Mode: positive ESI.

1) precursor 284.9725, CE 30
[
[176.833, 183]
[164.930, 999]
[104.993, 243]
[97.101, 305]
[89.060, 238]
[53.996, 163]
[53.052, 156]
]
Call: Unknown. The spectrum may be mixed. RT = 1.9 min

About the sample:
Organism or sample type: Homo sapiens
Mass spectrometer: Thermo Q Exactive Orbitrap
Run details: material: cultured cells; strain: mobilized peripheral blood CD34+ cells; group: mPB-CD34+; chromatography: Reversed phase; ACQUITY UPLC HSS T3 (150 x 2.1mm,1.8um)
Title: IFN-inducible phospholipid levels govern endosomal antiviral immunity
